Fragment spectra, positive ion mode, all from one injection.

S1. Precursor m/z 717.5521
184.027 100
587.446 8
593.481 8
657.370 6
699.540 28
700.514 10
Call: Tentatively the lipid SM 34:2;O3 (C39H77N2O7P, [M+H]+). A better scan would help confirm this. Confidence 0.67. Eluted at 942 s.

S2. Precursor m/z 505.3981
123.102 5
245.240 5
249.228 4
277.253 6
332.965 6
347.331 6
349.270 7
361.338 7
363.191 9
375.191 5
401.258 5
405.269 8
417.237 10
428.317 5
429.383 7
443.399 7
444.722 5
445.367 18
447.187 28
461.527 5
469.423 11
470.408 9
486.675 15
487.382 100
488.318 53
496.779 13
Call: Ion formula probably C30H53N2O4+. Eluted at 944 s.

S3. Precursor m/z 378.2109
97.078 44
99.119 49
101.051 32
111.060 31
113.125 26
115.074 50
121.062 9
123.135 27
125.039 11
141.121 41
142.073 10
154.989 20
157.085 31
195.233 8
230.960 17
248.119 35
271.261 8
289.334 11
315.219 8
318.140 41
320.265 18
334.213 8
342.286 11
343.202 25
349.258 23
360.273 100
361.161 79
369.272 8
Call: Ion formula probably C17H32NO8+. A better scan would help confirm this. Some main peaks are unassigned, so the spectrum may be mixed. Eluted at 960 s.

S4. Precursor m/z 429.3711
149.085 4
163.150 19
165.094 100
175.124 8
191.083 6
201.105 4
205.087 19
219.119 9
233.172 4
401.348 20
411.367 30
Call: Ion formula probably C29H49O2+. Some main peaks are unassigned, so the spectrum may be mixed. Eluted at 966 s.

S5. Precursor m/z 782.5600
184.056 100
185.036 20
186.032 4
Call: Ion formula probably C44H79NO8P+. The selected precursor is its M+2 isotope peak. Eluted at 973 s.

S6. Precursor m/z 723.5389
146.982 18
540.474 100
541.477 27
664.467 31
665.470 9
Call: Tentatively the lipid SM 34:2;O2 (C39H77N2O6P, [M+Na]+). Confidence 0.53. Eluted at 981 s.

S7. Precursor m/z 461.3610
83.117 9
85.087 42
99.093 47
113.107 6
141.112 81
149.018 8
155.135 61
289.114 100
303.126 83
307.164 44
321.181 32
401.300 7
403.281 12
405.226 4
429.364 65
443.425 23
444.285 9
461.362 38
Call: Composition C29H49O4+; not identified further. A better scan would help confirm this. Some main peaks are unassigned, so the spectrum may be mixed. Eluted at 987 s.

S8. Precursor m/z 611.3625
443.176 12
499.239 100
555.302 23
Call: Ion formula probably C40H52O3P+. Class: Benzene and substituted derivatives. Confidence 0.66. Eluted at 999 s.
Ranked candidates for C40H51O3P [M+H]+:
  CC(C)(C)c1ccc(OP(Oc2ccc(-c3ccccc3)cc2)Oc2ccc(C(C)(C)C)cc2C(C)(C)C)c(C(C)(C)C)c1 (in silico) (10%)
  something else (90%)

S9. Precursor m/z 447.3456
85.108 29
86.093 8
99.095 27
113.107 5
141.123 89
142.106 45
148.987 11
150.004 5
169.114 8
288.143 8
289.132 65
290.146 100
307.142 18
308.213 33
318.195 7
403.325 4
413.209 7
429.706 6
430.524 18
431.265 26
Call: Ion formula probably C28H47O4+. A better scan would help confirm this. Some main peaks are unassigned, so the spectrum may be mixed. Eluted at 1003 s.

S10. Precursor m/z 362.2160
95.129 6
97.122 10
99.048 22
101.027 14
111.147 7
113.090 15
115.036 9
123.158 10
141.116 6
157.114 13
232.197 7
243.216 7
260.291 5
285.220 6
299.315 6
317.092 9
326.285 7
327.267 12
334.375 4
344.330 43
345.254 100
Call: Composition C17H32NO7+; not identified further. A better scan would help confirm this. Eluted at 1003 s.

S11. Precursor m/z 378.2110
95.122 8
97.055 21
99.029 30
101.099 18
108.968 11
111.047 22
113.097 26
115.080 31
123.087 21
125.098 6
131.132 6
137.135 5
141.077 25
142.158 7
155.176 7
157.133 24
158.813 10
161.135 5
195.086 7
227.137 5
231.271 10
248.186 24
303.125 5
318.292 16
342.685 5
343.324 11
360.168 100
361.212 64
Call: Small ions: 157.133 C8H17N2O+, 141.077 C5H9N4O+. Eluted at 1011 s.

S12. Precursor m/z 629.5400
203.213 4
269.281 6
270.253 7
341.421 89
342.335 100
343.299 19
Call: Ion formula probably C41H71O4+. The selected precursor is its M+2 isotope peak. Eluted at 1020 s.

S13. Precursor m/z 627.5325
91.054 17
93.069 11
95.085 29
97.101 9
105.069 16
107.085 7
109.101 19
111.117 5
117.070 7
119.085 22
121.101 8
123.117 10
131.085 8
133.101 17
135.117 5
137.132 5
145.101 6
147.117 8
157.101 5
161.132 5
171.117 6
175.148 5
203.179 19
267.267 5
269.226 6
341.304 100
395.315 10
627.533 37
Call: Ion formula probably C41H71O4+. Eluted at 1030 s.

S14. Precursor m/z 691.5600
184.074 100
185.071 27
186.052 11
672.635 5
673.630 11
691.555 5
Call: Likely inorganic or metal-containing ion. A better scan would help confirm this. Confidence 0.74. Eluted at 1031 s.

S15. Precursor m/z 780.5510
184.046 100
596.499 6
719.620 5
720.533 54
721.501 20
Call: Ion formula probably C44H79NO8P+. Eluted at 1035 s.

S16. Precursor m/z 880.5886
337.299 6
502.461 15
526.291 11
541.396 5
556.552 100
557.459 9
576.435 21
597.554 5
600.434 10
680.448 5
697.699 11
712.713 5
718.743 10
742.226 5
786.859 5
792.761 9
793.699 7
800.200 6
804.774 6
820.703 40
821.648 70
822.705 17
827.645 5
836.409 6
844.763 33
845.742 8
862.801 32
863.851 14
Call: Ion formula probably C45H87NO13P+. A better scan would help confirm this. Eluted at 1038 s.

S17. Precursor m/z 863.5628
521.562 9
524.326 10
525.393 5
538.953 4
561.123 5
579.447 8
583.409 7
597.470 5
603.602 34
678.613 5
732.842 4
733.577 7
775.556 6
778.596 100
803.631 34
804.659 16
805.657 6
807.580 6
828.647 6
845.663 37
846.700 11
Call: Ion formula probably C45H84O13P+. A better scan would help confirm this. Some main peaks are unassigned, so the spectrum may be mixed. Eluted at 1041 s.

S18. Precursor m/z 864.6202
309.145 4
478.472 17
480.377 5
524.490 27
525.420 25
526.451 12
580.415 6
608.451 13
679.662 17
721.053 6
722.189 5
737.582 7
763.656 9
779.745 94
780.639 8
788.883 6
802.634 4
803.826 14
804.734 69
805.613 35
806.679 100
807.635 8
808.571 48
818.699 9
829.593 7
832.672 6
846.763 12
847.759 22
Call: Ion formula probably C46H90NO11S+. A better scan would help confirm this. Some main peaks are unassigned, so the spectrum may be mixed. Eluted at 1049 s.

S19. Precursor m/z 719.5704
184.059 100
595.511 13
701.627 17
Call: Tentatively the lipid SM 34:1;O3 (C39H79N2O7P, [M+H]+). A better scan would help confirm this. Confidence 0.63. Eluted at 1051 s.

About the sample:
Instrument: LTQ Velos ETD
Method: LC-MS/MS lipidomics positive mode
Run type: pooled QC
Data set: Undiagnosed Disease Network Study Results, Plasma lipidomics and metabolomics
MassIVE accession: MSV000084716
